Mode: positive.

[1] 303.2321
81.0700, int 370 = C6H9+;
93.0699, int 283 = C7H9+;
95.0856, int 374 = C7H11+;
107.0854, int 380 = C8H11+;
109.1012, int 516 = C8H13+;
119.0854, int 396 = C9H11+;
121.1010, int 292;
133.1011, int 406;
135.1165, int 266 = C10H15+;
147.1169, int 294;
257.1896, int 449 = C18H25O+ (C2H6O lost);
285.1848, int 741;
285.2208, int 343 = C20H29O+ (H2O lost);
303.2311, int 1000 = precursor
Interpretation: Ion formula C20H31O2+; adduct and structure open. Estimated probability 1.00. Retention 324 s.

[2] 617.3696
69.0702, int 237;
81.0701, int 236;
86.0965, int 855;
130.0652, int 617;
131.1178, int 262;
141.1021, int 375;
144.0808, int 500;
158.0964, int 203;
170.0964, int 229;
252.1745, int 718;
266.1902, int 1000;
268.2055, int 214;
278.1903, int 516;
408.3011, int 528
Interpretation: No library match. Ranked ion formulas (unconfirmed): C36H49N4O5+ (score 0.20, explains 100%). By mass alone: 170.0964 C12H12N+, 158.0964 C11H12N+, 144.0808 C10H10N+, 141.1021 C7H13N2O+, 131.1178 C6H15N2O+, 130.0652 C9H8N+, 86.0965 C5H12N+, 81.0701 C6H9+, 69.0702 C5H9+. Retention 326 s.

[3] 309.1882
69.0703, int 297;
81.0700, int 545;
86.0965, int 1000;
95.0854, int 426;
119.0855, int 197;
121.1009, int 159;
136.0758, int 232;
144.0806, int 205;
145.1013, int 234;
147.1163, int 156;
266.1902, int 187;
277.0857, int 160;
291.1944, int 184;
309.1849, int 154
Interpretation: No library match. Formula: undetermined. By mass alone: 119.0855 C9H11+, 95.0854 C7H11+, 86.0965 C5H12N+, 81.0700 C6H9+, 69.0703 C5H9+. Retention 327 s.

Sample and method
Source given for the study: environmental samples
MS platform: Q Exactive
Preparation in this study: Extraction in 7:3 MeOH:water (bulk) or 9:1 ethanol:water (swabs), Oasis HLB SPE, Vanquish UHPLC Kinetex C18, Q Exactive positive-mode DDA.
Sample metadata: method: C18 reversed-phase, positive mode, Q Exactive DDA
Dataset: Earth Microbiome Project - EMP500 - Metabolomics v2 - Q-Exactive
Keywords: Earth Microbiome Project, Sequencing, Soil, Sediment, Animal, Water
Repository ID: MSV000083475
